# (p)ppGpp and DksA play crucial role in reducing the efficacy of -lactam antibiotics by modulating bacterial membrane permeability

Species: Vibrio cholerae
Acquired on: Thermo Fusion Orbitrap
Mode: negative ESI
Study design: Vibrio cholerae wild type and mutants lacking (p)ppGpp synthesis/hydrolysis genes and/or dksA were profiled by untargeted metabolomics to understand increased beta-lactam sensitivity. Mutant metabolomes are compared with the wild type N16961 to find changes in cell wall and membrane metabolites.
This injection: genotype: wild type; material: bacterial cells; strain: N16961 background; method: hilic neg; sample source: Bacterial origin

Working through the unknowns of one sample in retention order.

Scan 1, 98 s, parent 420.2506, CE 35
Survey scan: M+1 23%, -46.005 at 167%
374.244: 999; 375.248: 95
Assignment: Tentative composition C22H34N3O5-.
Peak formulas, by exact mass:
- 374.244 C21H32N3O3- (CH2O2 lost)

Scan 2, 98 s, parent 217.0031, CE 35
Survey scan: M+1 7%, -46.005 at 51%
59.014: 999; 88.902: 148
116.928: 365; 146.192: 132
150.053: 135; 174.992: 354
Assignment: Mass differences fit C2H2O to 174.992. Formula: undetermined. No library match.

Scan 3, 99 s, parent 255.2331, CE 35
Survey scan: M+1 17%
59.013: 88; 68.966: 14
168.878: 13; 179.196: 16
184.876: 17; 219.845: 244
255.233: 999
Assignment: The ion is C16H31O2-. Possibly formed in the source.

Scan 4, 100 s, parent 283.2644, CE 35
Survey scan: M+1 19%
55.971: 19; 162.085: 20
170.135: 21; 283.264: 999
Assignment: Tentative composition C18H35O2-.

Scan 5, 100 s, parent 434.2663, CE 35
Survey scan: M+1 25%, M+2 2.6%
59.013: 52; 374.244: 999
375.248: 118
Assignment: C23H36N3O5-; most likely C21H33N3O3 as [M+CH3COO]-. No structure assigned. Class: Benzene and substituted derivatives.
Peak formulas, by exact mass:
- 59.013 C2H3O2-
- 374.244 C21H32N3O3- (C2H4O2 lost)
Ranked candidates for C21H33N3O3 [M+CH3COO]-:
- CC(C)(C)C(=O)Nc1cc(NC(=O)C(C)(C)C)cc(NC(=O)C(C)(C)C)c1 31%
- N-[3,5-bis(3-methylbutanoylamino)phenyl]-3-methylbutanamide, CC(C)CC(=O)Nc1cc(NC(=O)CC(C)C)cc(NC(=O)CC(C)C)c1 4%
- not listed 65%

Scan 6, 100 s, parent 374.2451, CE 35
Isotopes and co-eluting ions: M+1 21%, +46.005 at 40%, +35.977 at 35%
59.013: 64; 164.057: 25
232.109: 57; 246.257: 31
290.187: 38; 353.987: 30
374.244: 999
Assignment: C21H32N3O3-; most likely C21H33N3O3 as [M-H]-. No structure assigned. Class: Benzene and substituted derivatives. This ion alone may not settle the call.
Peak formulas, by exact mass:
- 59.013 C2H3O2-
- 232.109 C12H14N3O2- (C9H18O lost)
- 290.187 C16H24N3O2- (C5H8O lost)
- 374.244 C21H32N3O3- (precursor)

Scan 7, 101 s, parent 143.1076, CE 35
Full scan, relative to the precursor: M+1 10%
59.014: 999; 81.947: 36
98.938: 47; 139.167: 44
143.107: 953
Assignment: C8H15O2-; most likely C8H16O2 as [M-H]-. No structure assigned.
Peak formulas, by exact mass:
- 59.014 C2H3O2- (C6H12 lost)
- 143.107 C8H15O2- (precursor)
Ranked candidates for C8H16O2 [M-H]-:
- Hexyl acetate, CCCCCCOC(C)=O 25%
- not listed 75%

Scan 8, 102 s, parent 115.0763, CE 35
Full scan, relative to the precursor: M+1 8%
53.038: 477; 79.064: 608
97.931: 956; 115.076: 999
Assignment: Tentative composition C6H11O2-. A better scan would help confirm this.

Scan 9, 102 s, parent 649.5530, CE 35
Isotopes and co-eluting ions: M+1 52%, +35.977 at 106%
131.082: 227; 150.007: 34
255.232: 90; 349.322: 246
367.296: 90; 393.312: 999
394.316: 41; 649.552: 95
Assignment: [M-H]- of C39H74N2O5; a weak lead is CCCCCCCCC=CC(CCCCCCC(=O)NC(CCCN)C(=O)O)OC(=O)CCCCCCCCCCCCCCC or something close to it. Class: Carboxylic acids and derivatives.
Peak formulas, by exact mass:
- 131.082 C5H11N2O2-
- 255.232 C16H31O2-
- 349.322 C22H41N2O-
- 367.296 C21H39N2O3-
- 393.312 C23H41N2O3-
- 649.552 C39H73N2O5- (precursor)
Ranked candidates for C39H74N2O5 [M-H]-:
- CCCCCCCCC=CC(CCCCCCC(=O)NC(CCCN)C(=O)O)OC(=O)CCCCCCCCCCCCCCC 66%
- not listed 34%

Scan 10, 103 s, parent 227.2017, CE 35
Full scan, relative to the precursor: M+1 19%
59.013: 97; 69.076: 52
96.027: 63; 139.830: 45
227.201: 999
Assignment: The ion is C14H27O2-. Possibly formed in the source.

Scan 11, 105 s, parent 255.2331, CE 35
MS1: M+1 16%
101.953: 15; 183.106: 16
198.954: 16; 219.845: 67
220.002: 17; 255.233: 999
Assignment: Tentative composition C16H31O2-. A better scan would help confirm this.

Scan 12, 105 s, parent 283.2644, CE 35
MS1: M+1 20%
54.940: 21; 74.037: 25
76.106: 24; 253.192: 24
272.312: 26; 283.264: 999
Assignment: Tentative composition C18H35O2-. A better scan would help confirm this.

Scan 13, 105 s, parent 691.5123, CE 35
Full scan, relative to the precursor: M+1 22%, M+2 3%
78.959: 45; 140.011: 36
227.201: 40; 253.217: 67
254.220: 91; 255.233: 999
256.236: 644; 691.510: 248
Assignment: Likely the lipid PE 32:0 (C37H74NO8P, [M-H]-). What was isolated is the M+1 isotope of that ion.

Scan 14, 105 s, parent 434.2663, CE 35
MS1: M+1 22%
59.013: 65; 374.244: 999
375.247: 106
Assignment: C23H36N3O5-; most likely C21H33N3O3 as [M+CH3COO]-. No structure assigned. Class: Benzene and substituted derivatives.
Peak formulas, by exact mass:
- 59.013 C2H3O2-
- 374.244 C21H32N3O3- (C2H4O2 lost)
Ranked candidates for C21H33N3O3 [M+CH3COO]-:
- CC(C)(C)C(=O)Nc1cc(NC(=O)C(C)(C)C)cc(NC(=O)C(C)(C)C)c1 31%
- N-[3,5-bis(3-methylbutanoylamino)phenyl]-3-methylbutanamide, CC(C)CC(=O)Nc1cc(NC(=O)CC(C)C)cc(NC(=O)CC(C)C)c1 4%
- not listed 65%

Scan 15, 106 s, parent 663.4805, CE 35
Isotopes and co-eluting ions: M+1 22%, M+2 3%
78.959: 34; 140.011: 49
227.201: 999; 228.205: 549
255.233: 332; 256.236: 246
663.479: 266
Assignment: Lipid PE 30:0 (C35H70NO8P, [M-H]-); chains and positions are not fixed. What was isolated is the M+1 isotope of that ion.

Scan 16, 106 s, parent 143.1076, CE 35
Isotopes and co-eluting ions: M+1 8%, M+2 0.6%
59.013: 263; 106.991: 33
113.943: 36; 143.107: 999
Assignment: C8H15O2-; most likely C8H16O2 as [M-H]-. No structure assigned.
Peak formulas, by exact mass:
- 59.013 C2H3O2- (C6H12 lost)
- 143.107 C8H15O2- (precursor)
Ranked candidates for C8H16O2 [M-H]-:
- Hexyl acetate, CCCCCCOC(C)=O 25%
- not listed 75%

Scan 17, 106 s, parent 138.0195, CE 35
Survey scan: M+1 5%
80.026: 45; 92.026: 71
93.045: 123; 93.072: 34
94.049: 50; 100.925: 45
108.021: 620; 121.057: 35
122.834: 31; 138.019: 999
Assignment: C6H4NO3-; most likely C6H5NO3 as [M-H]-. No structure assigned.

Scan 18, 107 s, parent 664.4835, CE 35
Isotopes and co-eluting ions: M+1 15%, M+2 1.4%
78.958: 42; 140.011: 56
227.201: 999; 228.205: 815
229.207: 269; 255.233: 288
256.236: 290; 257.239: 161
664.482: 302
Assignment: The ion is C35H69NO8P-. What was isolated is the M+2 isotope of that ion.

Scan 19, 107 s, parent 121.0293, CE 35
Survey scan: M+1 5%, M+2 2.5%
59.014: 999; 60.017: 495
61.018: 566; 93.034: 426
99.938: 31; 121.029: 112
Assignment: C7H5O2-; most likely C7H6O2 as [M-H]-. No structure assigned.

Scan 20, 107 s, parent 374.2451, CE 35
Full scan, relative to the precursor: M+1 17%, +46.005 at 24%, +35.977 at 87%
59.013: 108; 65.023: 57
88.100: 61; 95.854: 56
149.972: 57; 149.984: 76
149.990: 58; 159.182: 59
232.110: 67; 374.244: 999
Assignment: Tentative composition C21H32N3O3-. This ion alone may not settle the call.

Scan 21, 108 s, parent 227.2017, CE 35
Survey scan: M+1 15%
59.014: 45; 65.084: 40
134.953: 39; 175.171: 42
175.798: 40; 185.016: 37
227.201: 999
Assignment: The ion is C14H27O2-. Possibly formed in the source.

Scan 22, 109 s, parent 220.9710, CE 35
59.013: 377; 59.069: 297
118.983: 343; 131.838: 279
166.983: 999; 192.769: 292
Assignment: Reads as inorganic or metal-containing ion.

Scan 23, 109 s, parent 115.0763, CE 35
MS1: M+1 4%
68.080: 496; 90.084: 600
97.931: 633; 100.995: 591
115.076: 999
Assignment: Tentative composition C6H11O2-. A better scan would help confirm this. Some main peaks are unassigned, so the spectrum may be mixed.

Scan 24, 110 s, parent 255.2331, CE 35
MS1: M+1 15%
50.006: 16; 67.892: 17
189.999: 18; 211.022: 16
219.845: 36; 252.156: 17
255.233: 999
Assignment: Tentative composition C16H31O2-. Possibly formed in the source.

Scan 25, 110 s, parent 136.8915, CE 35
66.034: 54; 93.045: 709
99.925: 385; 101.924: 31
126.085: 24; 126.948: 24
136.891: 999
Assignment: Formula: undetermined. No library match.

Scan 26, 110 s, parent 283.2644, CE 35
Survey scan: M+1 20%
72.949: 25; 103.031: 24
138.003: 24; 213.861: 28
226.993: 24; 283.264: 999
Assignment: Tentative composition C18H35O2-.

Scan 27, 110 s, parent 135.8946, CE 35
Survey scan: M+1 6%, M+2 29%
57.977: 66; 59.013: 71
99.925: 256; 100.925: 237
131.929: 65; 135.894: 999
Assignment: Reads as inorganic or metal-containing ion.

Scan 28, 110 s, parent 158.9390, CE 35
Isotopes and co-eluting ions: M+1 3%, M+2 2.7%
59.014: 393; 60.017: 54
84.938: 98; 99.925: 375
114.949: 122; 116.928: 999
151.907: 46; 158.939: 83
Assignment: Reads as inorganic or metal-containing ion.

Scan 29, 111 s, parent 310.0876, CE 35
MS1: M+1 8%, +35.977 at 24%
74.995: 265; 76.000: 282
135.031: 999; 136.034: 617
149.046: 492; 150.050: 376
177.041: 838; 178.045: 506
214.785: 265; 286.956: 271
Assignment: The ion is C12H13N4O6-. What was isolated is the M+1 isotope of that ion.

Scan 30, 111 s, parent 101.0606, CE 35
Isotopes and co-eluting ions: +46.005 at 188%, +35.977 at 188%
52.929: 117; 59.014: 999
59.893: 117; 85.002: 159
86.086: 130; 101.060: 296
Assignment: C5H9O2-; most likely C5H10O2 as [M-H]-. No structure assigned. A better scan would help confirm this.
Peak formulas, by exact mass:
- 59.014 C2H3O2- (C3H6 lost)
- 101.060 C5H9O2- (precursor)

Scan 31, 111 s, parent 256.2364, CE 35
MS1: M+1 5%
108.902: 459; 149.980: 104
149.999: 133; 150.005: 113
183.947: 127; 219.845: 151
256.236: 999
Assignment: Tentative composition C16H31O2-. What was isolated is the M+1 isotope of that ion.

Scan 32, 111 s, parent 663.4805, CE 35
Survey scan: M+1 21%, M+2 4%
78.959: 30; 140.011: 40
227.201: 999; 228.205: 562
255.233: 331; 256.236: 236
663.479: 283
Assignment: Lipid PE 30:0 (C35H70NO8P, [M-H]-); chains and positions are not fixed. What was isolated is the M+1 isotope of that ion.

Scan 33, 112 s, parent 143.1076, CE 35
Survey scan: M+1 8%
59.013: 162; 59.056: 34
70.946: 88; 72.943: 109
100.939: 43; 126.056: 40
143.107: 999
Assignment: Tentative composition C8H15O2-.

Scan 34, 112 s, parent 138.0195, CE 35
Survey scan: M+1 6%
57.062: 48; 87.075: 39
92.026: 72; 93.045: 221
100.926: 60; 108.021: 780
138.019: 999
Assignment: [M-H]- of C6H5NO3; best candidate, uncertain: 4-Nitrophenol, O=[N+]([O-])c1ccc(O)cc1.
